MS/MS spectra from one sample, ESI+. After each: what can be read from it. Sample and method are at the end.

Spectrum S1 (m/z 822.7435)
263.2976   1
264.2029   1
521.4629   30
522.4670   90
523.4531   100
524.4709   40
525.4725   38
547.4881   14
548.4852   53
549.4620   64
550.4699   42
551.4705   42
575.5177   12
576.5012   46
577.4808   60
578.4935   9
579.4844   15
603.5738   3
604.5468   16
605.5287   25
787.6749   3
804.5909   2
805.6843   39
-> Tentative composition C51H98NO6+. The selected precursor is its M+2 isotope peak. Retention time: 1625 s.

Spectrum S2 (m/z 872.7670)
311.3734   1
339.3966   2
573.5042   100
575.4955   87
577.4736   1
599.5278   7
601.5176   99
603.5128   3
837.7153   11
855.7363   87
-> Ion formula C55H102NO6+; adduct and structure open. Retention time: 1628 s.

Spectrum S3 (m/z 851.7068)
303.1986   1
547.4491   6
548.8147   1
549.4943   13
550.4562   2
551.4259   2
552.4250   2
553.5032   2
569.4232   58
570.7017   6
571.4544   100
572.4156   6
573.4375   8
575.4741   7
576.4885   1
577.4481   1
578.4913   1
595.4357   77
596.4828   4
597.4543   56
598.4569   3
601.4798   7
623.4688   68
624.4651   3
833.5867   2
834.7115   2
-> Ion formula C53H96NaO6+; adduct and structure open. This scan alone may not settle the call. Retention time: 1628 s.

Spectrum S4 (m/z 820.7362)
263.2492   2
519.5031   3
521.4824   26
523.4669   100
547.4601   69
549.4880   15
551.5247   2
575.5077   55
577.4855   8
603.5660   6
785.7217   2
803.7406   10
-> Ion formula C51H98NO6+; adduct and structure open. Retention time: 1632 s.

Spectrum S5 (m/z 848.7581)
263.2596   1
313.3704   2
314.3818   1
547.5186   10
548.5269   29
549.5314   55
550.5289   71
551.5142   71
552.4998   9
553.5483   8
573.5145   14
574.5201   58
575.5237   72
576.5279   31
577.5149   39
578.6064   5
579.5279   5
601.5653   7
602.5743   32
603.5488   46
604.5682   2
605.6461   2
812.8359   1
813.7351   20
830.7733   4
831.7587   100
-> Tentative composition C53H100NO6+. The selected precursor is its M+2 isotope peak. Retention time: 1634 s.

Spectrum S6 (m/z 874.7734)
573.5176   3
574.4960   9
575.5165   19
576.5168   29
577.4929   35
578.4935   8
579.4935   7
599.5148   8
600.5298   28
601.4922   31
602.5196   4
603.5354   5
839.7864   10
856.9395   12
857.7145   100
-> Ion formula C55H102NO6+; adduct and structure open. The selected precursor is its M+2 isotope peak. Retention time: 1636 s.

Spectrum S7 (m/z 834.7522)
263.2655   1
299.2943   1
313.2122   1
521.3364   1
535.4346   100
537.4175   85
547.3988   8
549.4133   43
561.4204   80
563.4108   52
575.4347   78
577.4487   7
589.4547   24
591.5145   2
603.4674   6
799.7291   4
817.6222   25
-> Ion formula C52H100NO6+; adduct and structure open. This scan alone may not settle the call. Much of the strong signal is not assigned to this ion. Retention time: 1641 s.

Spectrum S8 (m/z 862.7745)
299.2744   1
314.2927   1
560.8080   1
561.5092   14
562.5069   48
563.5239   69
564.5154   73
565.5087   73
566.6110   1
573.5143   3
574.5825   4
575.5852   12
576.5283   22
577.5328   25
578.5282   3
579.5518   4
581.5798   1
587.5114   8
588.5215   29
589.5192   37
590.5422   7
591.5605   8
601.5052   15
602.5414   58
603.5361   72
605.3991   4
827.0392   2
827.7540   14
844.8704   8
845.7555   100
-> Ion formula C54H102NO6+; adduct and structure open. The selected precursor is its M+2 isotope peak. Retention time: 1643 s.

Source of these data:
Organism or sample type: Homo sapiens
MS platform: LTQ Velos ETD
Run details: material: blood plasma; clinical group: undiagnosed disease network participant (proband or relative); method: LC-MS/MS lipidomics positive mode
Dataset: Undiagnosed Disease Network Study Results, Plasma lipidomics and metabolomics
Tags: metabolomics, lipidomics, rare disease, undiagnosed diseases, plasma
